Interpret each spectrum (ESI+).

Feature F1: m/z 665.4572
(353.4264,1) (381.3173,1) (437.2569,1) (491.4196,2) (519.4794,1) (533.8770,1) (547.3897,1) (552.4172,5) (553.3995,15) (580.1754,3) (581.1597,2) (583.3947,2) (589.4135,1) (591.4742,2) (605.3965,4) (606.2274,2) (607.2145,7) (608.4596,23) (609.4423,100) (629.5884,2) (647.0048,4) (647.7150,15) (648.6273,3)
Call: [M+H]+ of C42H63O4P; best candidate, uncertain: Tris(2,4-di-tert-butylphenyl)phosphate, CC(C)(C)c1ccc(OP(=O)(Oc2ccc(C(C)(C)C)cc2C(C)(C)C)Oc2ccc(C(C)(C)C)cc2C(C)(C)C)c(C(C)(C)C)c1. What was isolated is the M+2 isotope of that ion. It comes off at 5315 s.

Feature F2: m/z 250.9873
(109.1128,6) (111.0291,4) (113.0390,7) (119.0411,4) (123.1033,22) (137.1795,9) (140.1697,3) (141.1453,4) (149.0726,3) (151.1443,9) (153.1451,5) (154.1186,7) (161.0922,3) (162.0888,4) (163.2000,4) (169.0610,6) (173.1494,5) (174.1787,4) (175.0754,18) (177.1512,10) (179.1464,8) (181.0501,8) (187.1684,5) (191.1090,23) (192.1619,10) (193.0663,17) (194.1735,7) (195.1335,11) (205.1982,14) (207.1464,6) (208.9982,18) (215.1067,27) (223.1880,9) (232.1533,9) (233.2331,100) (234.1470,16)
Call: Reads as inorganic or metal-containing ion. A better scan would help confirm this. It comes off at 5331 s.

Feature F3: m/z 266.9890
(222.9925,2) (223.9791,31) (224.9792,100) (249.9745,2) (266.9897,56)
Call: Reads as inorganic or metal-containing ion. It comes off at 5337 s.

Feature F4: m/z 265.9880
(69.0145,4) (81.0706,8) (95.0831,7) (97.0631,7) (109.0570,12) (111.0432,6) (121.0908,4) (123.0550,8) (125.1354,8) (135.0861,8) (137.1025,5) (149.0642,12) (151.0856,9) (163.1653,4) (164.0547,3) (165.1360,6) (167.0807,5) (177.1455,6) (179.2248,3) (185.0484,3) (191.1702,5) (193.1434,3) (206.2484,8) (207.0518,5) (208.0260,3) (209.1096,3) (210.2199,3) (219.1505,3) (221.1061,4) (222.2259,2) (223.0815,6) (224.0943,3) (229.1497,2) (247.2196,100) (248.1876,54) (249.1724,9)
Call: Reads as inorganic or metal-containing ion. A better scan would help confirm this. It comes off at 5341 s.

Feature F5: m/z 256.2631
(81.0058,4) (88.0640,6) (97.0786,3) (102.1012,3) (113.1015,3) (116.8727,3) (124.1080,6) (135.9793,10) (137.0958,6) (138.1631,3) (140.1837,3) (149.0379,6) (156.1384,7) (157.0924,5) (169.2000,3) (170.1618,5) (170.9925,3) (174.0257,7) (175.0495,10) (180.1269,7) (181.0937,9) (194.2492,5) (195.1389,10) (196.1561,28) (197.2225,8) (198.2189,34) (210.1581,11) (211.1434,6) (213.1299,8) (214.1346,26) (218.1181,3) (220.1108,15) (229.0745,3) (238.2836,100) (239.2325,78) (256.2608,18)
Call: Ion formula probably C16H34NO+. Some main peaks are unassigned, so the spectrum may be mixed. It comes off at 5355 s.

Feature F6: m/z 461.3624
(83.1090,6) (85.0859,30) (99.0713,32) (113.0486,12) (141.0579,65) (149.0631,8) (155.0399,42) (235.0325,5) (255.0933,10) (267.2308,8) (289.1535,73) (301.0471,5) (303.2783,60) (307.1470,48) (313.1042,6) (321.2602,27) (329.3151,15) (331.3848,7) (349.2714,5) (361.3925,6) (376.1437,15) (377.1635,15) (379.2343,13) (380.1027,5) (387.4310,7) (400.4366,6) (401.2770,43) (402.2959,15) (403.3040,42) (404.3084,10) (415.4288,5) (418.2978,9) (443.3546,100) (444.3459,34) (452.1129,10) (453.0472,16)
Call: Ion formula probably C29H49O4+. A better scan would help confirm this. Some main peaks are unassigned, so the spectrum may be mixed. It comes off at 5357 s.

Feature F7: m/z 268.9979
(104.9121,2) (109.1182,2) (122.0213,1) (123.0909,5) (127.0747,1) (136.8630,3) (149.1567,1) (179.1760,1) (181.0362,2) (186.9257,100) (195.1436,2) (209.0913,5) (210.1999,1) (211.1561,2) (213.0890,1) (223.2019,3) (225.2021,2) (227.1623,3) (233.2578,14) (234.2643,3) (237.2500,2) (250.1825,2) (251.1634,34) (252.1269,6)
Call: Reads as salt cluster ion (C6H9O6Na4+). A better scan would help confirm this. It comes off at 5362 s.

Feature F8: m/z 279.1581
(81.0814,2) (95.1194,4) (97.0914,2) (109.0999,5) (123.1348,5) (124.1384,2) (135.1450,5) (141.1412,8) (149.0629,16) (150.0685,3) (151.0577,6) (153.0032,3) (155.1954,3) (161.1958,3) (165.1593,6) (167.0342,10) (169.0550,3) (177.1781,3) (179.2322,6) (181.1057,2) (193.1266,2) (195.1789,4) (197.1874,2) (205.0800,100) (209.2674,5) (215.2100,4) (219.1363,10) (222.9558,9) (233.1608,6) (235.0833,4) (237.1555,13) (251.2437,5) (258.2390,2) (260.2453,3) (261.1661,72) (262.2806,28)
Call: Composition C16H23O4+; not identified further. A better scan would help confirm this. Some main peaks are unassigned, so the spectrum may be mixed. It comes off at 5363 s.

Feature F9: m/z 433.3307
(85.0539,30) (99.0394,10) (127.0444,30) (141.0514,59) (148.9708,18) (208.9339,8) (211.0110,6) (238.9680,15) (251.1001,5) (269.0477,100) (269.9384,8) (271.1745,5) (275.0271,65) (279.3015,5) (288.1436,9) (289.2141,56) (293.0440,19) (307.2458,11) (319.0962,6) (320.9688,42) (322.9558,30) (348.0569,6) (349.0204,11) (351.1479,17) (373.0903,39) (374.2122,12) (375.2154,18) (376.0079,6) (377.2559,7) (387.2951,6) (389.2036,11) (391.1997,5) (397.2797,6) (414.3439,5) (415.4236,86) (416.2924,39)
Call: Ion formula probably C27H45O4+. A better scan would help confirm this. Some main peaks are unassigned, so the spectrum may be mixed. It comes off at 5365 s.

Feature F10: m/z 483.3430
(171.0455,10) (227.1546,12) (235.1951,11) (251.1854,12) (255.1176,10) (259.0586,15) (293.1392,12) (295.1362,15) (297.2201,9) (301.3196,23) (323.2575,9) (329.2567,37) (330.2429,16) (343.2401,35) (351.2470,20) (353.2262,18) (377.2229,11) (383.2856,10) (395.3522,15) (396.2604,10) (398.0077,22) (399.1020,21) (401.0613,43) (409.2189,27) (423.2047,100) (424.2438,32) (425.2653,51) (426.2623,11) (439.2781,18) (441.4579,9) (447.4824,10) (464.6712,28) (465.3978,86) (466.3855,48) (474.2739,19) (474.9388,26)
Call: Ion formula probably C29H48NaO4+. A better scan would help confirm this. It comes off at 5370 s.

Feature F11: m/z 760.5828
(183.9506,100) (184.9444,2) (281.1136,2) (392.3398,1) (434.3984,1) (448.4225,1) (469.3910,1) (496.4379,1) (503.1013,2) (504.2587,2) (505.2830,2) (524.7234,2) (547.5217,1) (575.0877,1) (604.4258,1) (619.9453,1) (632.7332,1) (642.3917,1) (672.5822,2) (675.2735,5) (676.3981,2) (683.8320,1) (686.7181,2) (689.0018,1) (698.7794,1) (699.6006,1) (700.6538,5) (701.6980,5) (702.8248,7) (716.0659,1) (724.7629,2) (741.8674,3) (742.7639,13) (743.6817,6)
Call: Ion formula probably C42H83NO8P+. Some main peaks are unassigned, so the spectrum may be mixed. It comes off at 5371 s.

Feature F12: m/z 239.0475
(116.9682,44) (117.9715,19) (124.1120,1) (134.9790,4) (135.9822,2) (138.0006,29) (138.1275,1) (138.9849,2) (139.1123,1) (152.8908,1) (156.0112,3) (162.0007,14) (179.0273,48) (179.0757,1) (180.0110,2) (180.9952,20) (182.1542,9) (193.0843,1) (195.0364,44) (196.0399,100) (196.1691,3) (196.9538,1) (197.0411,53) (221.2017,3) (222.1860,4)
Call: Reads as inorganic or metal-containing ion. A better scan would help confirm this. It comes off at 5375 s.

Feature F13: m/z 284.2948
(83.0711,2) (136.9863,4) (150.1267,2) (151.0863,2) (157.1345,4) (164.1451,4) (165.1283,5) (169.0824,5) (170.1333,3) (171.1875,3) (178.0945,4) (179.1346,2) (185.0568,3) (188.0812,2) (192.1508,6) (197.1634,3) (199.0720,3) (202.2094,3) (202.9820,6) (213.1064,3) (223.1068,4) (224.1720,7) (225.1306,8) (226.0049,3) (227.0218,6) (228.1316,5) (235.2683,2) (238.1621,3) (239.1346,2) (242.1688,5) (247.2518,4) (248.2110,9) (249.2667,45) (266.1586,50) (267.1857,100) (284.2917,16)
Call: Ion formula probably C18H38NO+. A better scan would help confirm this. Some main peaks are unassigned, so the spectrum may be mixed. It comes off at 5384 s.

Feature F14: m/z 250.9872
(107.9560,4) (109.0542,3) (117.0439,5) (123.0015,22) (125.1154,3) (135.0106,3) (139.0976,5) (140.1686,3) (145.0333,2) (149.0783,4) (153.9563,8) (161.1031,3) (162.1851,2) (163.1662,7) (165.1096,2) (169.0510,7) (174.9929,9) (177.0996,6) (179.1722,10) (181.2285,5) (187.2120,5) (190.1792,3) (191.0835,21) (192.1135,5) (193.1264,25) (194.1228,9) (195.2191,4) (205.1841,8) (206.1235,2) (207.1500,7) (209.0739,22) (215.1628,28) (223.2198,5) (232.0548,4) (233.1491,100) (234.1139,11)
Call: Reads as inorganic or metal-containing ion. A better scan would help confirm this. It comes off at 5400 s.

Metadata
Species: Homo sapiens
Instrument: LTQ Orbitrap Velos
Study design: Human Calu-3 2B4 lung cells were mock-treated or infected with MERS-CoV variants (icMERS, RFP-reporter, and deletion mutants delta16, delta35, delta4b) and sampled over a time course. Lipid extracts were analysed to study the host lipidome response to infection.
Time: 12 hours
Material: Calu-3 2B4 cells
Method: lipidomics, positive mode
Treatment: MERS-CoV delta16 mutant infection
Dataset: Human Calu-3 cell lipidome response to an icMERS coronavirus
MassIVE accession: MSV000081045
